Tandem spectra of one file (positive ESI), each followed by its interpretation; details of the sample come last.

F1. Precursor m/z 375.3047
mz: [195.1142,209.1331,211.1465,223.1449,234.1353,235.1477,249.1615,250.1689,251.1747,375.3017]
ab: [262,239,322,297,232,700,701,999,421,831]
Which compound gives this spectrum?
Tentative composition C28H39+. A better scan would help confirm this. RT 8.0 min.

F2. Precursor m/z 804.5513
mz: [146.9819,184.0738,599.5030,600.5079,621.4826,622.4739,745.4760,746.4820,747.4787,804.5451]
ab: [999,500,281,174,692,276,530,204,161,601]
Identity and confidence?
Mass differences fit C3H9N to 745.4760. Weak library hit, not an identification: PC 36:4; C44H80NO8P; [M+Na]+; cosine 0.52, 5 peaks. RT 8.0 min.

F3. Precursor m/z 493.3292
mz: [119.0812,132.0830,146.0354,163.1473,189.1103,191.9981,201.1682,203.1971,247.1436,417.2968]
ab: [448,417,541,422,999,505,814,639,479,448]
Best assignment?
Ion formula C30H46NaO4+; adduct and structure open. This ion alone may not settle the call. RT 6.2 min.

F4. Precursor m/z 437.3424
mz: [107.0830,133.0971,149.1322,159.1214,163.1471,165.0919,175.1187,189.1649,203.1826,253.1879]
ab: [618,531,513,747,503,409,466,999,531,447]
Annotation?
Fragments with one fitting formula: 149.1322 C11H17+. RT 6.0 min.

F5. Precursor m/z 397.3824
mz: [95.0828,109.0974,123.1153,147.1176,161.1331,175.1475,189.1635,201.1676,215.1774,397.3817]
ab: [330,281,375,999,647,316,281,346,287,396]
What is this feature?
Tentative composition C29H49+. RT 8.4 min.

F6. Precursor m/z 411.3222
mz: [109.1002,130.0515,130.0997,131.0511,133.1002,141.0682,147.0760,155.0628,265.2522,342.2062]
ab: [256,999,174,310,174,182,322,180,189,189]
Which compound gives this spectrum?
Tentatively the lipid FA 18:1 amide of glutamine (C23H42N2O4, [M+H]+). RT 6.6 min.
Annotated peaks: m/z 109.1002 C8H13+; m/z 130.0515 C8H6N2+•; m/z 133.1002 C10H13+; m/z 147.0760 C5H11N2O3+; m/z 265.2522 C18H33O+

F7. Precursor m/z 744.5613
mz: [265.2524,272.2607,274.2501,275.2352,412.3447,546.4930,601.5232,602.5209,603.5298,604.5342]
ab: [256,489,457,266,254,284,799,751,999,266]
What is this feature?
Tentative composition C41H78NO10+. RT 7.9 min.

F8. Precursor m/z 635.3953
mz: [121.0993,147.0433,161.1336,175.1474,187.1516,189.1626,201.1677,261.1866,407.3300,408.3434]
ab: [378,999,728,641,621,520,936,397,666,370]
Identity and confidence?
Tentative composition C39H55O7+. RT 6.0 min.

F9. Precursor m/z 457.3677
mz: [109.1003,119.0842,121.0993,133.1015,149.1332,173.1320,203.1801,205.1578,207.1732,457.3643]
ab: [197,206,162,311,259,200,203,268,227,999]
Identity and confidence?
Ion formula C30H49O3+; adduct and structure open. RT 6.4 min.

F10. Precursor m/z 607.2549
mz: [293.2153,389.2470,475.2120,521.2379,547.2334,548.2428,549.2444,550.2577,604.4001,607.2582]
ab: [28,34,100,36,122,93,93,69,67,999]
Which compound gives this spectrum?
Mass differences fit C2H4O2 to 547.2334, C5H8O4 to 475.2120. RT 7.7 min.

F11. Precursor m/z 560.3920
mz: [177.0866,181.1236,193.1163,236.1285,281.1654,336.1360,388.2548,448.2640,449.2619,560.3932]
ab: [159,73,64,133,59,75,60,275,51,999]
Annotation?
Tentative composition C31H55NNaO6+. A better scan would help confirm this. RT 8.3 min.

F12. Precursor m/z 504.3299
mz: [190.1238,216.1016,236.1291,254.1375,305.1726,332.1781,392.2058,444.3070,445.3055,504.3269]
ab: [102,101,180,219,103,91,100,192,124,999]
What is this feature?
Ion C27H47NNaO6+, likely [M+Na]+ of C27H47NO6; structure open. A better scan would help confirm this. RT 7.7 min.
Annotated peaks: m/z 190.1238 C12H16NO+; m/z 216.1016 C13H14NO2+; m/z 236.1291 C13H18NO3+; m/z 392.2058 C19H31NNaO6+; m/z 444.3070 C25H43NNaO4+

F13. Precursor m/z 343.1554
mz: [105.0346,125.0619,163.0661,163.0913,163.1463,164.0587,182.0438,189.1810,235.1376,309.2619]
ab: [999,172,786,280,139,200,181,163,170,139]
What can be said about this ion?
Ion formula C20H23O5+; adduct and structure open. A better scan would help confirm this. Much of the strong signal is not assigned to this ion. RT 6.3 min.

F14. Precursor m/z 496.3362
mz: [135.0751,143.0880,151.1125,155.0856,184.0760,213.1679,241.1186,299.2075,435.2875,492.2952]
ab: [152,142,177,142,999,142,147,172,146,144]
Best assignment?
Ion formula C24H51NO7P+; adduct and structure open. A better scan would help confirm this. RT 5.9 min.
Annotated peaks: m/z 151.1125 C10H15O+; m/z 155.0856 C12H11+; m/z 184.0760 C12H10NO+; m/z 241.1186 C9H22O5P+; m/z 435.2875 C22H44O6P+

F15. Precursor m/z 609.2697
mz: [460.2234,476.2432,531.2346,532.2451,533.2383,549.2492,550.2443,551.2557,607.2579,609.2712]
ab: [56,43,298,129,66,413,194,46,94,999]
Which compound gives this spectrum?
Tentative composition C35H37N4O6+. RT 7.1 min.
Annotated peaks: m/z 460.2234 C27H30N3O4+; m/z 476.2432 C29H34NO5+; m/z 531.2346 C30H33N3O6+•; m/z 549.2492 C33H33N4O4+; m/z 550.2443 C34H34N2O5+•; m/z 609.2712 C35H37N4O6+ (precursor)

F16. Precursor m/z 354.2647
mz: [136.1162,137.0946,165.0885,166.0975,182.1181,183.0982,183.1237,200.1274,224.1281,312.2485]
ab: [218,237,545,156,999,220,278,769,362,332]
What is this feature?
Tentative composition C20H36NO4+. RT 6.1 min.

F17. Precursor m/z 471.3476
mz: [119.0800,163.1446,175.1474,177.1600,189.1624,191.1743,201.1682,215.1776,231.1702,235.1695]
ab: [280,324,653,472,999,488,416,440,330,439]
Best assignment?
Ion formula C30H47O4+; adduct and structure open. Much of the strong signal is not assigned to this ion. RT 6.8 min.

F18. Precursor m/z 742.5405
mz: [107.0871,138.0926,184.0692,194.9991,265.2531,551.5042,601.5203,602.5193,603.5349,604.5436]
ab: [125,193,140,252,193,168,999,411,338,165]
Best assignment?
Tentative composition C41H77NO8P+. RT 8.0 min.
Annotated peaks: m/z 138.0926 C8H12NO+; m/z 265.2531 C18H33O+; m/z 551.5042 C35H67O4+; m/z 601.5203 C39H69O4+; m/z 603.5349 C39H71O4+

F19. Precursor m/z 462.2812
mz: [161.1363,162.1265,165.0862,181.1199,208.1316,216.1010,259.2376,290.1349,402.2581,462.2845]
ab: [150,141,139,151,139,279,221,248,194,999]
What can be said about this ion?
Unassigned. RT 6.9 min.

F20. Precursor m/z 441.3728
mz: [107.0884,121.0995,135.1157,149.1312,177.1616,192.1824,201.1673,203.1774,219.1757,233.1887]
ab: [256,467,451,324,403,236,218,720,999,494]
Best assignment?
Ion formula C30H49O2+; adduct and structure open. RT 7.8 min.

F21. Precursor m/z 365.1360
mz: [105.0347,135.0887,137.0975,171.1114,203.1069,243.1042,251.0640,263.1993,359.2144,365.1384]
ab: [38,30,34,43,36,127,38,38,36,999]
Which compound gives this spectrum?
Tentative composition C20H22NaO5+. This ion alone may not settle the call. RT 6.3 min.

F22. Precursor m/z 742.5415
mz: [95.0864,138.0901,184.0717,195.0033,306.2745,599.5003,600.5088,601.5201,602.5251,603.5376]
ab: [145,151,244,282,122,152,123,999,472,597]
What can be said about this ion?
Tentative composition C41H77NO8P+. RT 8.1 min.
Annotated peaks: m/z 95.0864 C7H11+; m/z 600.5088 C35H71NO4P+; m/z 601.5201 C39H69O4+; m/z 603.5376 C39H71O4+

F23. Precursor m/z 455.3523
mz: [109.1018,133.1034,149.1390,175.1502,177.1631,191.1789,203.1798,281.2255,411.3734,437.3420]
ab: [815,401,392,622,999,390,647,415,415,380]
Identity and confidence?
Ion formula C30H47O3+; adduct and structure open. RT 7.5 min.

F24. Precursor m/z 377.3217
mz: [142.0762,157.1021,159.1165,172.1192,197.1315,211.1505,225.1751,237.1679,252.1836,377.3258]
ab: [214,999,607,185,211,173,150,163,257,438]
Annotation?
Fragments with one fitting formula: 157.1021 C12H13+. RT 7.0 min.

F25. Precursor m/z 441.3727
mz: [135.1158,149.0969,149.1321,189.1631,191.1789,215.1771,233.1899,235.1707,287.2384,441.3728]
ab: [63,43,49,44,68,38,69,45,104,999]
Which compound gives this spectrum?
[M+H]+ of C30H48O2, probably 11-oxo-alpha-amyrin, CC1CCC2(C)CCC3(C)C(=CC(=O)C4C5(C)CCC(O)C(C)(C)C5CCC43C)C2C1C. RT 8.2 min.
Possible structures for C30H48O2 [M+H]+ (probability): 11-oxo-alpha-amyrin, CC1CCC2(C)CCC3(C)C(=CC(=O)C4C5(C)CCC(O)C(C)(C)C5CCC43C)C2C1C, p=0.71; 11-oxo-beta-amyrin, CC1(C)CCC2(C)CCC3(C)C(=CC(=O)C4C5(C)CCC(O)C(C)(C)C5CCC43C)C2C1, p=0.16; other, p=0.13
Annotated peaks: m/z 135.1158 C10H15+; m/z 149.0969 C10H13O+; m/z 149.1321 C11H17+; m/z 189.1631 C14H21+; m/z 191.1789 C14H23+; m/z 233.1899 C16H25O+; m/z 235.1707 C15H23O2+; m/z 287.2384 C20H31O+; m/z 441.3728 C30H49O2+ (precursor)

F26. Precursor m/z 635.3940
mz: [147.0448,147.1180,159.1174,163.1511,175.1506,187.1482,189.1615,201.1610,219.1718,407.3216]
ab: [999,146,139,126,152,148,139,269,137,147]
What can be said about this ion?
Tentative composition C39H55O7+. A better scan would help confirm this. RT 6.1 min.
Possible structures for C39H54O7 [M+H]+ (probability): 3-O-trans-p-coumaroyltormentic acid, CC1CCC2(C(=O)O)CCC3(C)C(=CCC4C5(C)CC(O)C(OC(=O)C=Cc6ccc(O)cc6)C(C)(C)C5CCC43C)C2C1(C)O, p=0.10; 3-trans-p-Coumaroylrotundic acid, CC1CCC2(C(=O)O)CCC3(C)C(=CCC4C5(C)CCC(OC(=O)C=Cc6ccc(O)cc6)C(C)(CO)C5CCC43C)C2C1(C)O, p=0.08; 3-O-Coumaroylasiatic acid, CC1CCC2(C(=O)O)CCC3(C)C(=CCC4C5(C)CC(O)C(OC(=O)C=Cc6ccc(O)cc6)C(C)(CO)C5CCC43C)C2C1C, p=0.05; other, p=0.77
Annotated peaks: m/z 147.0448 C9H7O2+; m/z 147.1180 C11H15+; m/z 159.1174 C12H15+; m/z 187.1482 C14H19+

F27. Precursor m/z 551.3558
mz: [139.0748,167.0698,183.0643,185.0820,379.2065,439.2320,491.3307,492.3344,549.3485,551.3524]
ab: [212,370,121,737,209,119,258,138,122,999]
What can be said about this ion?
Ion C29H52NaO8+, likely [M+Na]+ of C29H52O8; structure open. RT 8.2 min.
Annotated peaks: m/z 139.0748 C8H11O2+; m/z 167.0698 C9H11O3+; m/z 185.0820 C9H13O4+; m/z 379.2065 C19H32NaO6+; m/z 439.2320 C21H36NaO8+; m/z 551.3524 C29H52NaO8+ (precursor)

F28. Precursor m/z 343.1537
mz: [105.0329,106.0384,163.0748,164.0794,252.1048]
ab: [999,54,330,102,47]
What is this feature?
[M+H]+ of C20H22O5; best candidate, uncertain: Di(propylene glycol) dibenzoate, CC(COCC(C)OC(=O)c1ccccc1)OC(=O)c1ccccc1. A better scan would help confirm this. RT 6.3 min.
Possible structures for C20H22O5 [M+H]+ (probability): Di(propylene glycol) dibenzoate, CC(COCC(C)OC(=O)c1ccccc1)OC(=O)c1ccccc1, p=0.55; 2-(2-benzoyloxypropoxy)propyl benzoate, CC(COC(=O)c1ccccc1)OCC(C)OC(=O)c1ccccc1, p=0.13; 3-(3-benzoyloxypropoxy)propyl benzoate, O=C(OCCCOCCCOC(=O)c1ccccc1)c1ccccc1, p=0.10; 2-(1-benzoyloxypropan-2-yloxy)propyl benzoate, CC(COC(=O)c1ccccc1)OC(C)COC(=O)c1ccccc1, p=0.05; other, p=0.17
Annotated peaks: m/z 105.0329 C7H5O+; m/z 163.0748 C10H11O2+

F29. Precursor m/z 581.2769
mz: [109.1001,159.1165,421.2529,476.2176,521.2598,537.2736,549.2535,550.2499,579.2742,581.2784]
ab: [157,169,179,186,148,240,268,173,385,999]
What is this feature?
Mass differences fit CH4O to 549.2535, C2H4O2 to 521.2598. Fragments with one fitting formula: 159.1165 C12H15+. RT 7.8 min.

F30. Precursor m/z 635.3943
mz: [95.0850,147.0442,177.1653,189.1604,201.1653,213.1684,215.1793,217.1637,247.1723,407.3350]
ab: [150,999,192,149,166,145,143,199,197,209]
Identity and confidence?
Tentative composition C39H55O7+. RT 6.1 min.
Possible structures for C39H54O7 [M+H]+ (probability): CC1(C)CCC2(C(=O)O)CCC3(C)C(=CCC4C5(C)CC(O)C(O)C(C)(COC(=O)C=Cc6ccc(O)cc6)C5CCC43C)C2C1, p=0.17; 3-O-trans-p-coumaroyltormentic acid, CC1CCC2(C(=O)O)CCC3(C)C(=CCC4C5(C)CC(O)C(OC(=O)C=Cc6ccc(O)cc6)C(C)(C)C5CCC43C)C2C1(C)O, p=0.11; 3-trans-p-Coumaroylrotundic acid, CC1CCC2(C(=O)O)CCC3(C)C(=CCC4C5(C)CCC(OC(=O)C=Cc6ccc(O)cc6)C(C)(CO)C5CCC43C)C2C1(C)O, p=0.11; 3-O-Coumaroylasiatic acid, CC1CCC2(C(=O)O)CCC3(C)C(=CCC4C5(C)CC(O)C(OC(=O)C=Cc6ccc(O)cc6)C(C)(CO)C5CCC43C)C2C1C, p=0.04; CC1CCC2(C(=O)O)CCC3(C)C(=CCC4C5(C)CC(O)C(O)C(C)(COC(=O)C=Cc6ccc(O)cc6)C5CCC43C)C2C1C, p=0.04; other, p=0.53
Annotated peaks: m/z 95.0850 C7H11+; m/z 147.0442 C9H7O2+; m/z 177.1653 C13H21+; m/z 201.1653 C15H21+; m/z 215.1793 C16H23+

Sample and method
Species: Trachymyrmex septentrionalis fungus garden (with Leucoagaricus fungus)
Instrument: maXis
Extract: dichloromethane-methanol 2:1
Material: fungus garden
Health: healthy
Method: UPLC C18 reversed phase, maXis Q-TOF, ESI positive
Latitude and longitude as deposited: 34.41 N, 78.98 W
Setting: North Carolina (colony collection site)
Project: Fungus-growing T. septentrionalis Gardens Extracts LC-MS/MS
Keywords: Trachymyrmex septentrionalis
Repository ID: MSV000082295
